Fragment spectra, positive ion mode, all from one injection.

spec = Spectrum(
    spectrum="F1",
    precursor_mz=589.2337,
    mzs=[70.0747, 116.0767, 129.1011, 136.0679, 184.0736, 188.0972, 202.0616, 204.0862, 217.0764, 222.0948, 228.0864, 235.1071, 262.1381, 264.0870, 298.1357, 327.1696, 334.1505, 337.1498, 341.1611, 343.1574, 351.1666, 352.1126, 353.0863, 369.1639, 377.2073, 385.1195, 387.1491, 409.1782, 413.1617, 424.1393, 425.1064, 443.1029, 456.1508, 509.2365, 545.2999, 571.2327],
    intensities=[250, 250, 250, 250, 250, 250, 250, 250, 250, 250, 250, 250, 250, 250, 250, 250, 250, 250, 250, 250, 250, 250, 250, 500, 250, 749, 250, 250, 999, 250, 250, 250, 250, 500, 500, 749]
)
Losses from the precursor: H2O to 571.2327, C6H12O6 to 409.1782. Formula: undetermined. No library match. tR 386 s.

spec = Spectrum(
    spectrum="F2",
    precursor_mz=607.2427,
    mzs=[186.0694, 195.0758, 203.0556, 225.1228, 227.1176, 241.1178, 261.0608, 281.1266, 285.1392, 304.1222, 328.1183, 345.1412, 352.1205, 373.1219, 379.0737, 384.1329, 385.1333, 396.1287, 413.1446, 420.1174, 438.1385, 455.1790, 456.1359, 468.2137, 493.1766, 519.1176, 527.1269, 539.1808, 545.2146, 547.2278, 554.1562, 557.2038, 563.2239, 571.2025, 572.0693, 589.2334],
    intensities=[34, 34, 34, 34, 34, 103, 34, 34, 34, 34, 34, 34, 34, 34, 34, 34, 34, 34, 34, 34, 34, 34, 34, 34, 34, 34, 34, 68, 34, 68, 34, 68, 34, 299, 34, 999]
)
Candidate ion formulas, none certain: C36H35N2O7+ (82% of fragment height). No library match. tR 386 s.

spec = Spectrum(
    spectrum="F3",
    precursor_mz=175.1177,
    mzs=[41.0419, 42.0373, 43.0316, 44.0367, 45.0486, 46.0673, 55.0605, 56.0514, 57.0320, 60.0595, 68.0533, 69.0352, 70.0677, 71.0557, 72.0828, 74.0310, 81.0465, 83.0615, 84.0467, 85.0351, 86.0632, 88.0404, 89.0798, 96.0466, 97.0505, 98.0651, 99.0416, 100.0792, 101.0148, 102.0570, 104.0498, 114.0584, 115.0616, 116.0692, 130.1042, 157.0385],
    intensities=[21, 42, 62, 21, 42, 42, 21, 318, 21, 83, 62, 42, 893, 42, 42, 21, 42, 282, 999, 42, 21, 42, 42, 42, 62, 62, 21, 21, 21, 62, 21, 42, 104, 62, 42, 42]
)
Best ion formula, uncertain: C6H15N4O2+. Much of the strong signal is not assigned to this ion. tR 386 s.

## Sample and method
Sample origin: Haliotis discus hannai
Mass spectrometer: ABI Sciex 5600 TripleTOF
Sample metadata: method: positive ion mode, HILIC; acclimation: 30 °C for 62 days; treatment: 31 °C acute heat for 3 hours; material: hepatopancreas; heat exposure: group H exposure to 31°C for 3hours; chromatography: HILIC; Acquity UPLC BEH Amide (100 x 2.1mm, 1.7µm)
Data set: Metabolomics Adaptation of Juvenile Pacific Abalone Haliotis discus hannai to Heat Stress
